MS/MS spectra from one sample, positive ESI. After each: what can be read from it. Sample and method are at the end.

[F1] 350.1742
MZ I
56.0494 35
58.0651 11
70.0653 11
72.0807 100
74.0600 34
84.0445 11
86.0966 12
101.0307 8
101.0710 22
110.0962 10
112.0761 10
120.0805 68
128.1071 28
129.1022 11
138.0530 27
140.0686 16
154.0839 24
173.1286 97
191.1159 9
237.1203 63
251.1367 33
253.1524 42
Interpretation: Likely formula C14H27N3O5S ([M+H]+, ion C14H28N3O5S+). A better scan would help confirm this. Estimated probability 0.92. The spectrum may be mixed. Retention time: 1.1 min. Collision energy 50.
Chance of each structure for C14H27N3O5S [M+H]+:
Thr-Val-Met, CSCCC(NC(=O)C(NC(=O)C(N)C(C)O)C(C)C)C(=O)O, p=0.43
none of these, p=0.57
Peak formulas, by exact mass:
56.0494: C3H6N+
58.0651: C3H8N+
70.0653: C4H8N+
72.0807: C4H10N+
74.0600: C3H8NO+
84.0445: C4H6NO+
86.0966: C5H12N+
101.0710: C4H9N2O+
110.0962: C7H12N+
112.0761: C6H10NO+
120.0805: C8H10N+
128.1071: C7H14NO+
129.1022: C6H13N2O+
173.1286: C8H17N2O2+

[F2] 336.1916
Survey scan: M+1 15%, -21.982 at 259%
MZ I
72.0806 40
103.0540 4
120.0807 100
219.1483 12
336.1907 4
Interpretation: Likely formula C17H25N3O4 ([M+H]+, ion C17H26N3O4+). Estimated probability 1.00. Retention time: 1.1 min. Collision energy 50.
Chance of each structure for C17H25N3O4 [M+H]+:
Phe-Val-Ala, CC(NC(=O)C(NC(=O)C(N)Cc1ccccc1)C(C)C)C(=O)O, p=0.30
Val-Phe-Ala, CC(NC(=O)C(Cc1ccccc1)NC(=O)C(N)C(C)C)C(=O)O, p=0.09
Val-Ala-Phe, CC(NC(=O)C(N)C(C)C)C(=O)NC(Cc1ccccc1)C(=O)O, p=0.04
none of these, p=0.57
Peak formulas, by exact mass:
72.0806: C4H10N+
103.0540: C8H7+
120.0807: C8H10N+
219.1483: C13H19N2O+
336.1907: C17H26N3O4+ (precursor)

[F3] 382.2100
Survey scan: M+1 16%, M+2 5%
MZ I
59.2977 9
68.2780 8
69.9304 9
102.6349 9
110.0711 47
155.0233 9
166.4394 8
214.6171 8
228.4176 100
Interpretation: Ion formula C17H33KN3O4+; adduct and structure open. This ion alone may not settle the call. Some main peaks are unassigned, so the spectrum may be mixed. Retention time: 1.1 min. Collision energy 50.

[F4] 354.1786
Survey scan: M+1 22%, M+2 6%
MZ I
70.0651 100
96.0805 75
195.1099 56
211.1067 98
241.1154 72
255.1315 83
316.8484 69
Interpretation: Ion formula C15H29KN3O4+; adduct and structure open. This ion alone may not settle the call. Retention time: 1.1 min. Collision energy 50.

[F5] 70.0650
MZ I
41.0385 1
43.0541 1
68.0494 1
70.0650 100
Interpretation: Ion formula C4H8N+; adduct and structure open. Estimated probability 0.99. Retention time: 1.1 min. Collision energy 50.
Peak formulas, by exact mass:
41.0385: C3H5+ loss of CH3N
43.0541: C3H7+ loss of HCN
70.0650: C4H8N+ (precursor)

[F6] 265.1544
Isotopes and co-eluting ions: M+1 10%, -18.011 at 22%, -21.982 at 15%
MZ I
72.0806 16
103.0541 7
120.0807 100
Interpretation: Likely Phenylalanylvaline, CC(C)C(NC(=O)C(N)Cc1ccccc1)C(=O)O or a close isomer (C14H20N2O3, [M+H]+). Likely class: Carboxylic acids and derivatives. Estimated probability 0.79. Retention time: 1.1 min. Collision energy 50.
Chance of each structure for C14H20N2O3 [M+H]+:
Phenylalanylvaline, CC(C)C(NC(=O)C(N)Cc1ccccc1)C(=O)O, p=0.79
none of these, p=0.21
Peak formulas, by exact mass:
72.0806: C4H10N+
103.0541: C8H7+
120.0807: C8H10N+

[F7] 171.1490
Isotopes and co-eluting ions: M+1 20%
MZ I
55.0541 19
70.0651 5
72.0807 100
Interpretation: Likely formula C9H18N2O ([M+H]+, ion C9H19N2O+). Likely class: Carboxylic acids and derivatives. Estimated probability 0.74. Retention time: 1.1 min. Collision energy 50.
Chance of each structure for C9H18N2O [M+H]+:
CC(C)C(N)C(=O)N1CCCC1, p=0.27
none of these, p=0.73
Peak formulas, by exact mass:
55.0541: C4H7+
70.0651: C4H8N+
72.0807: C4H10N+ loss of C5H9NO

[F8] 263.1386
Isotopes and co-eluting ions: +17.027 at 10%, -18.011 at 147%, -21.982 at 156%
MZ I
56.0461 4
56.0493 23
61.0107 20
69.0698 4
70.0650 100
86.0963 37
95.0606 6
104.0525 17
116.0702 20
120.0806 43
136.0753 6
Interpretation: [M+H]+ of C14H18N2O3; a weak lead is Prolylyphenylalanine, O=C(O)C(Cc1ccccc1)NC(=O)C1CCCN1 or something close to it. Likely class: Carboxylic acids and derivatives. Estimated probability 0.60. Retention time: 1.1 min. Collision energy 50.
Chance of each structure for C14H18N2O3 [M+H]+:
Prolylyphenylalanine, O=C(O)C(Cc1ccccc1)NC(=O)C1CCCN1, p=0.33
none of these, p=0.67
Peak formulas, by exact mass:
56.0493: C3H6N+
69.0698: C5H9+
70.0650: C4H8N+
86.0963: C5H12N+
95.0606: C5H7N2+
116.0702: C5H10NO2+
120.0806: C8H10N+
136.0753: C8H10NO+

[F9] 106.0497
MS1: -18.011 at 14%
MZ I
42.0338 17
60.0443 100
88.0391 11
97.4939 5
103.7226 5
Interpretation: [M+H]+ of C3H7NO3; a weak lead is SERINE, NC(CO)C(=O)O or something close to it. Estimated probability 0.53. Retention time: 1.1 min. Collision energy 50.
Chance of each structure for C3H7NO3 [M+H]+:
SERINE, NC(CO)C(=O)O, p=0.42
none of these, p=0.58
Peak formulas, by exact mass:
42.0338: C2H4N+ loss of CH2O2 + H2O
60.0443: C2H6NO+ loss of CH2O2
88.0391: C3H6NO2+ loss of H2O

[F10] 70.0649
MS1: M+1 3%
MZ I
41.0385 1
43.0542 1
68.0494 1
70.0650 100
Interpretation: Ion formula C4H8N+; adduct and structure open. Estimated probability 0.99. Retention time: 1.2 min. Collision energy 50.
Peak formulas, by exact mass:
41.0385: C3H5+ loss of CH3N
43.0542: C3H7+ loss of HCN
70.0650: C4H8N+ (precursor)

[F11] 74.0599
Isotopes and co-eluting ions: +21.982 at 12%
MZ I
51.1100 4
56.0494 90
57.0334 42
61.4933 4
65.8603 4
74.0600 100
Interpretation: Likely formula C3H7NO ([M+H]+, ion C3H8NO+). Estimated probability 0.89. Retention time: 1.2 min. Collision energy 50.
Chance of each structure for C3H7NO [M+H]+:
Aminoacetone, CC(=O)CN, p=0.39
Propanamide, CCC(N)=O, p=0.09
2-aminoprop-2-en-1-ol, C=C(N)CO, p=0.03
none of these, p=0.49
Peak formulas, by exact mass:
56.0494: C3H6N+ loss of H2O
57.0334: C3H5O+ loss of NH3
74.0600: C3H8NO+ (precursor)

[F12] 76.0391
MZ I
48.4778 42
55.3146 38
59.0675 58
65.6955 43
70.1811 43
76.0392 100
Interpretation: Tentative composition C2H6NO2+. A better scan would help confirm this. Some main peaks are unassigned, so the spectrum may be mixed. Retention time: 1.2 min. Collision energy 50.

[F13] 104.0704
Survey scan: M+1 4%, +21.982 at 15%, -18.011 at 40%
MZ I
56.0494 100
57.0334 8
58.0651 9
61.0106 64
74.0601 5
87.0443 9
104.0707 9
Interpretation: Likely formula C4H9NO2 ([M+H]+, ion C4H10NO2+). Estimated probability 0.86. Retention time: 1.2 min. Collision energy 50.
Chance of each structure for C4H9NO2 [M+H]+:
(3-aminooxetan-3-yl)methanol, NC1(CO)COC1, p=0.11
none of these, p=0.89
Peak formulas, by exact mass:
56.0494: C3H6N+ loss of CH4O2
57.0334: C3H5O+ loss of CH5NO
58.0651: C3H8N+ loss of CH2O2
74.0601: C3H8NO+ loss of CH2O
87.0443: C4H7O2+ loss of NH3
104.0707: C4H10NO2+ (precursor)

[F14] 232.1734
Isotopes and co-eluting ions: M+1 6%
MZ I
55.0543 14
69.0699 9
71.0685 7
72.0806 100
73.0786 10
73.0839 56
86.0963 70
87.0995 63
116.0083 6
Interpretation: [M+H]+ of C11H22N2O3; a weak lead is ValylIsoleucine, CCC(C)C(NC(=O)C(N)C(C)C)C(=O)O or something close to it. Likely class: Carboxylic acids and derivatives. The selected precursor is its M+1 isotope peak. Estimated probability 0.51. Retention time: 1.2 min. Collision energy 50.

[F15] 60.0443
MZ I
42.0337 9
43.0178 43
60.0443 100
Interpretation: [M+H]+ of C2H5NO, probably Acetamide, CC(N)=O. Estimated probability 0.81. Retention time: 1.2 min. Collision energy 50.
Chance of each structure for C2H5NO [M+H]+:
Acetamide, CC(N)=O, p=0.81
none of these, p=0.19
Peak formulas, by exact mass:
42.0337: C2H4N+ loss of H2O
43.0178: C2H3O+ loss of NH3
60.0443: C2H6NO+ (precursor)

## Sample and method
Acquired on: Thermo Orbitrap Exploris 240
Run type: pooled QC
This injection: material: Bacterial cells
Project: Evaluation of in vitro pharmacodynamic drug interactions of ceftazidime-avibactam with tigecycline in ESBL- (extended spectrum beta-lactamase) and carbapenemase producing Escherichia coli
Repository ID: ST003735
